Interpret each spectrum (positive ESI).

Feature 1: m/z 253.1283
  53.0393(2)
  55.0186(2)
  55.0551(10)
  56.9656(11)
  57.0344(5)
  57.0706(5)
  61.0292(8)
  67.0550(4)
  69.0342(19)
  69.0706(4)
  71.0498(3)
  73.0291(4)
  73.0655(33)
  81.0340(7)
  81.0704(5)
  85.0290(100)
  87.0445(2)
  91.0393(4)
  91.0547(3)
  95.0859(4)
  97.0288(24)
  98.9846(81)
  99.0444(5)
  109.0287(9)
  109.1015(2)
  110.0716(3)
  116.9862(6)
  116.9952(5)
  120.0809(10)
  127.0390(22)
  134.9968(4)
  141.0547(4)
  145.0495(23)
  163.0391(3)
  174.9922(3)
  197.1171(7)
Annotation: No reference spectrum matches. Formula: undetermined. Losses from the precursor: C6H12O6 to 73.0655. By mass alone: 120.0809 C8H10N+. CE 27.5.

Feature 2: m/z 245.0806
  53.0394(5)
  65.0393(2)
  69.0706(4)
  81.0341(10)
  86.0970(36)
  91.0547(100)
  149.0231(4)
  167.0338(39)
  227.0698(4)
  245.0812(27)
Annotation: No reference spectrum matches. Formula: undetermined. Losses from the precursor: C6H6 to 167.0338. By mass alone: 91.0547 C7H7+, 86.0970 C5H12N+. Often a marker: 91.0547 (benzyl or tropylium), 86.0970 (leucine or isoleucine immonium); isomers are possible. CE 27.5.

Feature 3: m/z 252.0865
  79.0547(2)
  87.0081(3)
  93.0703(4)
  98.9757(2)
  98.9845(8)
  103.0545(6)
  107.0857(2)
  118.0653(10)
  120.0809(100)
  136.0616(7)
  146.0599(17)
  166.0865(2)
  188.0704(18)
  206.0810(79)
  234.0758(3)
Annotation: [M+H]+ of C12H13NO5, probably n-carboxyacetyl-d-phenylalanine, O=C(O)CC(=O)NC(Cc1ccccc1)C(=O)O. Class: Carboxylic acids and derivatives. CE 27.5.
Ranked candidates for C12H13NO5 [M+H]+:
  n-carboxyacetyl-d-phenylalanine, O=C(O)CC(=O)NC(Cc1ccccc1)C(=O)O 0.74
  none of these 0.26

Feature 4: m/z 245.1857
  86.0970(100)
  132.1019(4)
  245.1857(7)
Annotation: [M+H]+ of C12H24N2O3; a weak lead is Leucylleucine, CC(C)CC(N)C(=O)NC(CC(C)C)C(=O)O or something close to it. Class: Carboxylic acids and derivatives. CE 27.5.
Ranked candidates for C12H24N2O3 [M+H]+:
  Leucylleucine, CC(C)CC(N)C(=O)NC(CC(C)C)C(=O)O 0.55
  H-Leu-Ile-OH, CCC(C)C(NC(=O)C(N)CC(C)C)C(=O)O 0.05
  H-Ile-Leu-OH, CCC(C)C(N)C(=O)NC(CC(C)C)C(=O)O 0.04
  Isoleucylisoleucine, CCC(C)C(N)C(=O)NC(C(=O)O)C(C)CC 0.03
  none of these 0.33

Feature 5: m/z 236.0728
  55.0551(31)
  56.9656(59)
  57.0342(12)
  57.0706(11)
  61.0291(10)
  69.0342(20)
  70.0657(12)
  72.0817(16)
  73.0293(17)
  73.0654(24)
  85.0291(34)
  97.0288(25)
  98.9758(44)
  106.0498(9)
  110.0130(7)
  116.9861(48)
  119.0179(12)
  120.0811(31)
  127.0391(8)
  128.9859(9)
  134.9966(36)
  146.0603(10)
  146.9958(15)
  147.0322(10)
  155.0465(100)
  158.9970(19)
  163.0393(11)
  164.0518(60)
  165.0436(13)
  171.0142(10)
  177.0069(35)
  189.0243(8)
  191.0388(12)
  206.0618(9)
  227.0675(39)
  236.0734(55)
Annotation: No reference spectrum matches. Formula: undetermined. By mass alone: 120.0811 C8H10N+, 106.0498 C3H8NO3+, 97.0288 C5H5O2+, 70.0657 C4H8N+. Often a marker: 120.0811 (phenylalanine immonium); isomers are possible. CE 27.5.

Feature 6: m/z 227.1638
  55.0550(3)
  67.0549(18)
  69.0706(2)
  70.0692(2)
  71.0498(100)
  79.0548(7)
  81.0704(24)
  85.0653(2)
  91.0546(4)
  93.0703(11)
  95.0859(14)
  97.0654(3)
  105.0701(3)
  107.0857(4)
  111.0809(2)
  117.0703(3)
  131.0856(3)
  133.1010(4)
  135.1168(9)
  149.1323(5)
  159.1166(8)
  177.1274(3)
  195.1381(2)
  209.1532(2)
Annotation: A weak lead: FA 12:2;O methyl ester, C13H22O3, [M+H]+. CE 27.5.

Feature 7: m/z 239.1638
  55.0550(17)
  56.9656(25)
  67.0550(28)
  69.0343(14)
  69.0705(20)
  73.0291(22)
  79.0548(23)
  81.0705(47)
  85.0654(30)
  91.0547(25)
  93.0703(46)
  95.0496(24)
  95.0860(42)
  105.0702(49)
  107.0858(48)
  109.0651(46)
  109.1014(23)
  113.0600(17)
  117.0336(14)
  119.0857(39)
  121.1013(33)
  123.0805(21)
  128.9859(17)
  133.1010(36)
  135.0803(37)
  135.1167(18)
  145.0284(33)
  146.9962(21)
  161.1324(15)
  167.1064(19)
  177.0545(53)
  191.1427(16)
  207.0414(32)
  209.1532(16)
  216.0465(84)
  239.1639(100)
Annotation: C14H23O3+; most likely C14H22O3 as [M+H]+. No structure assigned. CE 27.5.

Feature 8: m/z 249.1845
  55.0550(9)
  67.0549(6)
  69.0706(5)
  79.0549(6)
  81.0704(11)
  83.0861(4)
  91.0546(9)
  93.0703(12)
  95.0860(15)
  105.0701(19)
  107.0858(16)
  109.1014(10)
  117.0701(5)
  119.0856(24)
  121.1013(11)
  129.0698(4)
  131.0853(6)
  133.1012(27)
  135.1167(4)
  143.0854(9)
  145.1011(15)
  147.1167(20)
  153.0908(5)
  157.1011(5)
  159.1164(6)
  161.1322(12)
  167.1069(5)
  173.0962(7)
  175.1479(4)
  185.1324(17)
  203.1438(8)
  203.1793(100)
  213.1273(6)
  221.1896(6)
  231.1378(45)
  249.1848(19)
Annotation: C16H25O2+; most likely C16H24O2 as [M+H]+. No structure assigned. CE 27.5.

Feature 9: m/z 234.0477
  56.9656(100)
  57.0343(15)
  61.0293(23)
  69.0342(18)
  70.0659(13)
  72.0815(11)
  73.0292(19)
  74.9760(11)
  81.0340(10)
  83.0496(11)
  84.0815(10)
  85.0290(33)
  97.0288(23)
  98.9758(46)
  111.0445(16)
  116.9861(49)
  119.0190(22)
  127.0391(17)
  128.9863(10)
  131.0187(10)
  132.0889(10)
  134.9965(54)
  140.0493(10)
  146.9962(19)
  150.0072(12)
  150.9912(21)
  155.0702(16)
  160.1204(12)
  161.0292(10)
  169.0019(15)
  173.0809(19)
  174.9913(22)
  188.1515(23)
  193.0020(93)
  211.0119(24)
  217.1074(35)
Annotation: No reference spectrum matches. Formula: undetermined. By mass alone: 127.0391 C6H7O3+, 111.0445 C6H7O2+, 97.0288 C5H5O2+, 85.0290 C4H5O2+, 83.0496 C5H7O+. CE 27.5.

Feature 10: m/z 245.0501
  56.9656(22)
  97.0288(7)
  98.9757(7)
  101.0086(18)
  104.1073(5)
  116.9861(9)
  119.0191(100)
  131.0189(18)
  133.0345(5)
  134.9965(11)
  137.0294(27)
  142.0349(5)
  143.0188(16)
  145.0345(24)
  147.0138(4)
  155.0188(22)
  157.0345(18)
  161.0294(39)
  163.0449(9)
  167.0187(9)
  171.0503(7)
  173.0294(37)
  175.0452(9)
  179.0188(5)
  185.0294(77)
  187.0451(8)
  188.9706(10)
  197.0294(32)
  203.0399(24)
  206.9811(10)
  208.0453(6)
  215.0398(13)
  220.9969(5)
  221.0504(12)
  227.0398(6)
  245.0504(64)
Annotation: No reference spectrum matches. Formula: undetermined. Losses from the precursor: CH2O to 215.0398, C2H2O to 203.0399, C2H4O2 to 185.0294. By mass alone: 97.0288 C5H5O2+. CE 27.5.

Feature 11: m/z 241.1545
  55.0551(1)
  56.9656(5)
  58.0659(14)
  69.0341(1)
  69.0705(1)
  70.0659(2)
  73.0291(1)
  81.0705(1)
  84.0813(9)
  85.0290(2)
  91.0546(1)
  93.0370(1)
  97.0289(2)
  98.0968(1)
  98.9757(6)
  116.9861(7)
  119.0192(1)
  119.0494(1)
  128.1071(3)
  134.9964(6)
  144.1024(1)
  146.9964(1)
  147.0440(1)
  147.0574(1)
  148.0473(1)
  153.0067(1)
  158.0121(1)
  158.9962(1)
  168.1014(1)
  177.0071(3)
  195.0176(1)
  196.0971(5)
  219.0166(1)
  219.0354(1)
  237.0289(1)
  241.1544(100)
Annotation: Best ion formula, uncertain: C12H21N2O3+. This spectrum alone may not be enough to confirm it. CE 27.5.

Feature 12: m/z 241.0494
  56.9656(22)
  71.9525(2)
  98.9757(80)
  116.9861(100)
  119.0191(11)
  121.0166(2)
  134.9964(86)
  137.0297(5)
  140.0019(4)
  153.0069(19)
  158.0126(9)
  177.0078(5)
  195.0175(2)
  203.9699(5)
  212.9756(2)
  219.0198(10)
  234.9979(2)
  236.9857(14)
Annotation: Reads as calcium adduct ion (CaC8H13N2O4+). CE 27.5.

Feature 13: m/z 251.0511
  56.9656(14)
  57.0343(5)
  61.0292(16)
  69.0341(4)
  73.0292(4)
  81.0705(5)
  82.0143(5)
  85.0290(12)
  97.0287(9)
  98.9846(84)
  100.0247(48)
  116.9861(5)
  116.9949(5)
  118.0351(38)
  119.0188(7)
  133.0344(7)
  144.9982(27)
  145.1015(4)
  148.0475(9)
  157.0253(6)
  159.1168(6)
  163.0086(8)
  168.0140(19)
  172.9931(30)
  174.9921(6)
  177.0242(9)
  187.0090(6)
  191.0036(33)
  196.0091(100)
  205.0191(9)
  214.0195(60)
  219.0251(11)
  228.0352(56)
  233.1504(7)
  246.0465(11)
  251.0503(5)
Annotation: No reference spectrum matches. Formula: undetermined. Losses from the precursor: CH4O to 219.0251. By mass alone: 97.0287 C5H5O2+. CE 27.5.

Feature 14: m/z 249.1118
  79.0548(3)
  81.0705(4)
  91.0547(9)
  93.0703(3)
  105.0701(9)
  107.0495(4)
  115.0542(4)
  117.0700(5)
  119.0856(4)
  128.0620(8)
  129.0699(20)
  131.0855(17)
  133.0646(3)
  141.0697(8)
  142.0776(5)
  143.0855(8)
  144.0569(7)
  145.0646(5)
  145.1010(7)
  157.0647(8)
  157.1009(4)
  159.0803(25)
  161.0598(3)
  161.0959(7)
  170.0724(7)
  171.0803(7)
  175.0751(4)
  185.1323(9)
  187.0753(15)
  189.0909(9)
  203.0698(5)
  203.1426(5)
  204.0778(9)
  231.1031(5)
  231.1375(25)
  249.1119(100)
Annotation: Composition C14H17O4+; not identified further. CE 27.5.

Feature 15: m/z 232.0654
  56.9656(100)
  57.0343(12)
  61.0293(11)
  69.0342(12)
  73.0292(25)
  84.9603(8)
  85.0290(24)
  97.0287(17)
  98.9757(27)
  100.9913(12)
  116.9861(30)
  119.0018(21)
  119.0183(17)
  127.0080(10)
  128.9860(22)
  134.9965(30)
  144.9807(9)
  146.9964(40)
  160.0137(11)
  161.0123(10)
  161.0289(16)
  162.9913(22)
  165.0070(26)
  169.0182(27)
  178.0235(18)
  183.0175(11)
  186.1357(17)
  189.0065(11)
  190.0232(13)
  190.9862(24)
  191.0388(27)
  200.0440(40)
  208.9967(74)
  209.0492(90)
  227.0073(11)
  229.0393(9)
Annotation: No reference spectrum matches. Formula: undetermined. By mass alone: 97.0287 C5H5O2+, 85.0290 C4H5O2+. CE 27.5.
